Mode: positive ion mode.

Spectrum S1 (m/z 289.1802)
88.0759	19
95.0856	21	C7H11+ loss of C11H14O3
106.0864	41
119.0857	23	C9H11+ loss of C9H14O3
133.1015	20	C10H13+ loss of C8H12O3
145.1014	17	C11H13+ loss of C7H12O3
151.1119	18	C10H15O+ loss of C8H10O2
157.1015	17	C12H13+ loss of C6H12O3
171.1172	16	C13H15+ loss of C5H10O3
229.1590	17	C16H21O+ loss of C2H4O2
231.1388	16	C15H19O2+ loss of C3H6O
243.1752	21	C17H23O+ loss of CH2O2
271.1698	36	C18H23O2+ loss of H2O
289.1798	100	C18H25O3+ (precursor)
Which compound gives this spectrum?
Composition C18H25O3+; not identified further. (p = 0.99). Elutes at 9.8 min.

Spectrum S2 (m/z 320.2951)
83.0859	3	C6H11+
91.0544	42	C7H7+
95.0858	4	C7H11+
107.0857	3	C8H11+
109.1014	4	C8H13+
121.1013	4	C9H13+ loss of C12H25NO
212.2376	24	C14H30N+ loss of C7H8O
228.2327	26	C14H30NO+ loss of C7H8
274.1877	2
285.1841	3
302.1809	3
302.2165	4
303.1952	4
320.2952	100	C21H38NO+ (precursor)
Identity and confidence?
Ion C21H38NO+, likely [M]+ of C21H38NO; structure open. (p = 0.84). Elutes at 9.9 min.
Chance of each structure for C21H38NO [M]+: benzyl-(2-hydroxydodecyl)-dimethylazanium, CCCCCCCCCCC(O)C[N+](C)(C)Cc1ccccc1 (41%); none of these (59%)

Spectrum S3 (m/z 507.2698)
81.0701	4	C6H9+
83.0858	3
85.1014	5	C6H13+
95.0856	6	C7H11+
109.1014	5	C8H13+
123.1169	2
176.9926	5	C3H7NaO5P+
195.0031	100	C3H9NaO6P+
313.2740	30	C19H37O3+ loss of C3H8NaO6P
507.2692	8	C22H45NaO9P+ (precursor)
Best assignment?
Probably LPG 16:0, C22H45O9P, as [M+Na]+. (p = 0.89). Elutes at 10.3 min.

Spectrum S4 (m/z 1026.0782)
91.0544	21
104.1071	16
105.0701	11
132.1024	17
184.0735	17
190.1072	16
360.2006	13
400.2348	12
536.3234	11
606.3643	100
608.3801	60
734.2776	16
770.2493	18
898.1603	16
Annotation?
By mass alone: 132.1024 C6H14NO2+, 105.0701 C8H9+, 104.1071 C5H14NO+, 91.0544 C7H7+. Elutes at 10.0 min.

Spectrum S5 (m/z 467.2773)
81.0701	9	C6H9+
83.0857	7	C6H11+
85.1013	9	C6H13+
95.0856	15	C7H11+
97.1013	4	C7H13+
98.9843	15	H4O4P+
109.1013	8	C8H13+
123.1170	4	C9H15+
136.9999	4
155.0106	47	C3H8O5P+
239.2373	4
313.2741	100	C19H37O3+ loss of C3H7O5P
449.2663	11	C22H42O7P+ loss of H2O
Identity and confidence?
Ion formula probably C22H44O8P+. (p = 0.68). Elutes at 10.4 min.

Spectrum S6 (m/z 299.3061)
95.0856	3
109.1013	2
268.2638	100	C17H34NO+ loss of CH5N
282.2794	15	C18H36NO+ loss of NH3
299.3061	38	C18H39N2O+ (precursor)
Annotation?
[M+H]+ of C18H38N2O; a weak lead is N-[3-(methylamino)propyl]tetradecanamide, CCCCCCCCCCCCCC(=O)NCCCNC or something close to it. (p = 0.66). Elutes at 9.8 min.
Chance of each structure for C18H38N2O [M+H]+: N-[3-(methylamino)propyl]tetradecanamide, CCCCCCCCCCCCCC(=O)NCCCNC (66%); none of these (34%)

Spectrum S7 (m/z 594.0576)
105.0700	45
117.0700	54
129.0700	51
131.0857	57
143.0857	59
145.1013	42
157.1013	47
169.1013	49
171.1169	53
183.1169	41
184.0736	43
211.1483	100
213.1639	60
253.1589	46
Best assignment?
By mass alone: 171.1169 C13H15+, 169.1013 C13H13+, 157.1013 C12H13+, 145.1013 C11H13+, 143.0857 C11H11+, 131.0857 C10H11+, 129.0700 C10H9+, 117.0700 C9H9+, 105.0700 C8H9+. Elutes at 10.3 min.

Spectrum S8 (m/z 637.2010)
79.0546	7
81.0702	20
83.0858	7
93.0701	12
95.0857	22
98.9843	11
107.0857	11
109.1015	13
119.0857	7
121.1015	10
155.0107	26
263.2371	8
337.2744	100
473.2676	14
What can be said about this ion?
By mass alone: 121.1015 C9H13+, 119.0857 C9H11+, 109.1015 C8H13+, 107.0857 C8H11+, 95.0857 C7H11+, 93.0701 C7H9+, 83.0858 C6H11+, 81.0702 C6H9+, 79.0546 C6H7+. Tentative formulas, best first: C25H38N2O15P+ (95% of fragment height). Elutes at 9.8 min.

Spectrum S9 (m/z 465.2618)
81.0702	7	C6H9+
83.0858	17	C6H11+
93.0700	4	C7H9+
95.0857	7	C7H11+
97.1013	17	C7H13+
98.9843	22	H4O4P+
111.1170	5	C8H15+
121.1013	8	C9H13+
135.1169	6	C10H15+
137.0001	5	C3H6O4P+
155.0106	58	C3H8O5P+
237.2217	9	C16H29O+
311.2585	100	C19H35O3+ loss of C3H7O5P
447.2515	15	C22H40O7P+ loss of H2O
Which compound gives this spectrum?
Ion formula probably C22H42O8P+. (p = 0.81). Elutes at 10.1 min.

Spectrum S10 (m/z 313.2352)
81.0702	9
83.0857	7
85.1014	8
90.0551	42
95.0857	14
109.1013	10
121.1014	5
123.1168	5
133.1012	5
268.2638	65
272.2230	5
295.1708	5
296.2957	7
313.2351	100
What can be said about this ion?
Composition C16H34NaO4+; not identified further. This ion alone may not settle the call. Elutes at 10.4 min.

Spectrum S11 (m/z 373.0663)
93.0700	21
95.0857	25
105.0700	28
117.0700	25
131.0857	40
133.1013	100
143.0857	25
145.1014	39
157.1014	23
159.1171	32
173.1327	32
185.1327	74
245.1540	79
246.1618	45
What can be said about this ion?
By mass alone: 159.1171 C12H15+, 157.1014 C12H13+, 145.1014 C11H13+, 143.0857 C11H11+, 133.1013 C10H13+, 131.0857 C10H11+, 117.0700 C9H9+, 105.0700 C8H9+, 95.0857 C7H11+, 93.0700 C7H9+. Elutes at 10.2 min.

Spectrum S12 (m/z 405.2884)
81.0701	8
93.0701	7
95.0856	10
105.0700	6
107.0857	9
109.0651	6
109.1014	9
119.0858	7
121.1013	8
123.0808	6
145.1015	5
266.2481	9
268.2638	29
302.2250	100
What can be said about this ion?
By mass alone: 145.1015 C11H13+, 123.0808 C8H11O+, 121.1013 C9H13+, 119.0858 C9H11+, 109.1014 C8H13+, 109.0651 C7H9O+, 107.0857 C8H11+, 105.0700 C8H9+, 95.0856 C7H11+, 93.0701 C7H9+, 81.0701 C6H9+. Elutes at 9.8 min.

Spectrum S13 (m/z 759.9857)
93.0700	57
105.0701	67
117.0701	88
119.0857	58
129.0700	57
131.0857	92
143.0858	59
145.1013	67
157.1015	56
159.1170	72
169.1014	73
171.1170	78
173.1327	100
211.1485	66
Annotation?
By mass alone: 173.1327 C13H17+, 171.1170 C13H15+, 169.1014 C13H13+, 159.1170 C12H15+, 157.1015 C12H13+, 145.1013 C11H13+, 143.0858 C11H11+, 131.0857 C10H11+, 129.0700 C10H9+, 119.0857 C9H11+, 117.0701 C9H9+, 105.0701 C8H9+, 93.0700 C7H9+. Elutes at 10.5 min.

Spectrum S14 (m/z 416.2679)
85.1013	16	C6H13+
89.0598	100	C4H9O2+
97.1013	3
99.1169	2
107.0704	6	C4H11O3+
133.0860	35	C6H13O3+
151.0966	91	C6H15O4+
257.2478	4	C16H33O2+ loss of C2H9NO5S
319.2847	90	C18H39O4+ loss of H3NO3S
What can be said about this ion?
[M+NH4]+ of C18H38O7S; probably 2-[2-(2-dodecoxyethoxy)ethoxy]ethyl hydrogen sulfate, CCCCCCCCCCCCOCCOCCOCCOS(=O)(=O)O or a near isomer. (p = 0.70). Elutes at 10.5 min.
Chance of each structure for C18H38O7S [M+NH4]+: 2-[2-(2-dodecoxyethoxy)ethoxy]ethyl hydrogen sulfate, CCCCCCCCCCCCOCCOCCOCCOS(=O)(=O)O (70%); none of these (30%)

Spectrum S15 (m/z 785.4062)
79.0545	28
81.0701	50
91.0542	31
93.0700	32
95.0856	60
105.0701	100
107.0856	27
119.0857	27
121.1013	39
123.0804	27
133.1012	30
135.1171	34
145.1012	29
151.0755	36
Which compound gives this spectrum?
By mass alone: 145.1012 C11H13+, 135.1171 C10H15+, 133.1012 C10H13+, 123.0804 C8H11O+, 121.1013 C9H13+, 119.0857 C9H11+, 107.0856 C8H11+, 105.0701 C8H9+, 95.0856 C7H11+, 93.0700 C7H9+, 91.0542 C7H7+, 81.0701 C6H9+, 79.0545 C6H7+. Elutes at 10.0 min.

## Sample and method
Source given for the study: environmental samples
Instrument: Q Exactive
Preparation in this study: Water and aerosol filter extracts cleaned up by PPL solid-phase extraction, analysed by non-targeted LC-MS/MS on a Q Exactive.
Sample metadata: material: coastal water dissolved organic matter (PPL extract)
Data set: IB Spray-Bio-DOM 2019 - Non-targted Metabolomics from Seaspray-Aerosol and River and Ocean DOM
